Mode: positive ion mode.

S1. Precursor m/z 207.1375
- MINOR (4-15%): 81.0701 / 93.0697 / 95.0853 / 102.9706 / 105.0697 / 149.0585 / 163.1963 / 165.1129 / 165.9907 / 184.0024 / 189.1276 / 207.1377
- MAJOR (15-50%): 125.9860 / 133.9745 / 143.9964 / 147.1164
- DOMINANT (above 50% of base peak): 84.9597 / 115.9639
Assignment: Ion formula probably C13H19O2+. A better scan would help confirm this. Some main peaks are unassigned, so the spectrum may be mixed. Retention time: 5.8 min.

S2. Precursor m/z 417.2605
- TRACE (below 4%): 220.0414 / 221.7523 / 231.1952 [C13H27O3+] / 399.2518
- MINOR (4-15%): 119.0853 [C9H11+] / 120.0882
- DOMINANT (above 50% of base peak): 417.2604 [C23H38NaO5+ precursor]
Assignment: Ion formula probably C23H38NaO5+. A better scan would help confirm this. Retention time: 5.8 min.

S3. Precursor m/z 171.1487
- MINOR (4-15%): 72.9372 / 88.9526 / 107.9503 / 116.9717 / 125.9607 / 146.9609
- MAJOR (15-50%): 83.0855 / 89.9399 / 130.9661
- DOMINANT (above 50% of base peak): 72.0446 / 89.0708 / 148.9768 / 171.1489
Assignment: Ion formula probably C9H19N2O+. Retention time: 5.8 min.

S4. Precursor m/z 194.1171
- TRACE (below 4%): 71.9520 / 148.9767
- MINOR (4-15%): 111.9681
- MAJOR (15-50%): 58.0655 [C3H8N+]
- DOMINANT (above 50% of base peak): 135.0437 [C8H7O2+ loss of C3H9N] / 194.1172 [C11H16NO2+ precursor]
Assignment: Tentatively (4-carboxyphenyl)methyl-trimethylazanium, C[N+](C)(C)Cc1ccc(C(=O)O)cc1 (C11H16NO2, [M]+). Retention time: 5.9 min.
Structure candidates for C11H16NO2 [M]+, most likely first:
  (4-carboxyphenyl)methyl-trimethylazanium, C[N+](C)(C)Cc1ccc(C(=O)O)cc1: 57%
  (3-carboxyphenyl)methyl-trimethylazanium, C[N+](C)(C)Cc1cccc(C(=O)O)c1: 6%
  none of these: 37%

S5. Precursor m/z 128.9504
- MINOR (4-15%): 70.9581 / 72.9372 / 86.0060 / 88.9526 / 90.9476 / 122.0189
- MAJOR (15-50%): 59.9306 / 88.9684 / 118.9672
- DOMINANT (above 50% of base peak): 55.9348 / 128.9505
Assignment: Likely inorganic or metal-containing ion. Retention time: 5.9 min.

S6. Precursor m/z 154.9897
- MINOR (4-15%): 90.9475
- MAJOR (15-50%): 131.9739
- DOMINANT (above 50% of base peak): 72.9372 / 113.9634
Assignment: Likely inorganic or metal-containing ion. Retention time: 5.9 min.

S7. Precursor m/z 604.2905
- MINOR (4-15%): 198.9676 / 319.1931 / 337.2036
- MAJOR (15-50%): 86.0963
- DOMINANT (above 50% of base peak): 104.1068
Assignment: By mass alone: 104.1068 C5H14NO+, 86.0963 C5H12N+. Often a marker: 104.1068 (choline), 86.0963 (leucine or isoleucine immonium); isomers are possible. Retention time: 5.9 min.

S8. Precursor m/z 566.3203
- MINOR (4-15%): 67.0545 [C5H7+] / 79.0543 [C6H7+] / 81.0699 [C6H9+] / 91.0541 [C7H7+] / 93.0697 [C7H9+] / 95.0854 [C7H11+] / 104.1067 [C5H14NO+] / 105.0698 [C8H9+] / 107.0853 [C8H11+] / 119.0853 [C9H11+] / 361.2734 [C23H37O3+] / 383.2550 / 566.3212 [C28H50NNaO7P+ precursor]
- MAJOR (15-50%): 86.0964 [C5H12N+] / 507.2474 [C25H41NaO7P+ loss of C3H9N]
- DOMINANT (above 50% of base peak): 146.9815 [C2H5NaO4P+]
Assignment: Likely formula C28H50NO7P ([M+Na]+, ion C28H50NNaO7P+). Class: Glycerophospholipids. Retention time: 6.0 min.

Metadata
Species: Mus musculus
Instrument: Q Exactive
Preparation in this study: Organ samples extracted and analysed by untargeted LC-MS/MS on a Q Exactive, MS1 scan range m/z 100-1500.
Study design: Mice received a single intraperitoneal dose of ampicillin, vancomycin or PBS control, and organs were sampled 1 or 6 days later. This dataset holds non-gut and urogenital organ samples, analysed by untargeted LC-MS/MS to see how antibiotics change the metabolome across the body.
Sample metadata: sex: female; material: spleen
Data set: ABX 3D Mouse Plates 22-28
